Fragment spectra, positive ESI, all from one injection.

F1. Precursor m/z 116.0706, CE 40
70.0652, 999 = C4H8N+ pyrrolinium (proline/pyrrolidine immonium)
116.0706, 284 = precursor
[M+H]+ of C5H9NO2: Proline, O=C(O)C1CCCN1. Class: Carboxylic acids and derivatives. This scan alone may not settle the call. It comes off at 805 s.
Candidates for C5H9NO2 [M+H]+, with the chance of each: Proline, O=C(O)C1CCCN1 (0.90) | other (0.10)

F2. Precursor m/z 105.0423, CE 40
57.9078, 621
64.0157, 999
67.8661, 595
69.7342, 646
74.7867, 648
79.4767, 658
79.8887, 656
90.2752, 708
Tentative composition C4H6N2Na+. Some main peaks are unassigned, so the spectrum may be mixed. It comes off at 813 s.

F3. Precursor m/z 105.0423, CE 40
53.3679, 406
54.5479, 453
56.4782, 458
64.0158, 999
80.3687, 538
The ion is C4H6N2Na+. This ion alone may not settle the call. Some main peaks are unassigned, so the spectrum may be mixed. It comes off at 801 s.

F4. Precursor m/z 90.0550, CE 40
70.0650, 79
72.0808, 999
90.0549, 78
The ion is C3H8NO2+. Some main peaks are unassigned, so the spectrum may be mixed. It comes off at 815 s.

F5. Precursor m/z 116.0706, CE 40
70.0652, 999 = C4H8N+ pyrrolinium (proline/pyrrolidine immonium)
116.0706, 295 = precursor
[M+H]+ of C5H9NO2: Proline, O=C(O)C1CCCN1. Class: Carboxylic acids and derivatives. This scan alone may not settle the call. It comes off at 817 s.
Candidates for C5H9NO2 [M+H]+, with the chance of each: Proline, O=C(O)C1CCCN1 (0.90) | other (0.10)

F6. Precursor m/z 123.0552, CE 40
78.0335, 7 = C5H4N+
78.9555, 9
80.0494, 96 = C5H6N+
96.0441, 35 = C5H6NO+
98.9474, 5
123.0551, 999 = precursor
[M+H]+ of C6H6N2O, probably Nicotinamide, NC(=O)c1cccnc1. Class: Pyridines and derivatives. It comes off at 809 s.
Candidates for C6H6N2O [M+H]+, with the chance of each: Nicotinamide, NC(=O)c1cccnc1 (0.88) | other (0.12)

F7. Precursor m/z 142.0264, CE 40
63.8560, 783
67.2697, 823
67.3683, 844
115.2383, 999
Tentative composition C2H9NO4P+. This scan alone may not settle the call. Some main peaks are unassigned, so the spectrum may be mixed. It comes off at 813 s.

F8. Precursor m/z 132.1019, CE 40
69.0699, 53 = C5H9+
86.0963, 999 = C5H12N+
132.1018, 22 = precursor
[M+H]+ of C6H13NO2; a weak lead is Isoleucine, CCC(C)C(N)C(=O)O or something close to it. Class: Carboxylic acids and derivatives. It comes off at 813 s.
Candidates for C6H13NO2 [M+H]+, with the chance of each: Isoleucine, CCC(C)C(N)C(=O)O (0.53) | Leucine, CC(C)CC(N)C(=O)O (0.09) | Norleucine, CCCCC(N)C(=O)O (0.03) | other (0.35)

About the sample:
Organism or sample type: Homo sapiens
Mass spectrometer: Thermo Q Exactive Plus Orbitrap
Study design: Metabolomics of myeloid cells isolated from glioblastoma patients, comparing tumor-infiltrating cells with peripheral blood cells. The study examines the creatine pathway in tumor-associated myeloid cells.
Clinical group: glioblastoma
Material: tumor-infiltrating myeloid cells
This injection: treatment: Tumor; chromatography: HILIC; Water''s Xbridge amide (100 x 3mm, 3.5 um)
Data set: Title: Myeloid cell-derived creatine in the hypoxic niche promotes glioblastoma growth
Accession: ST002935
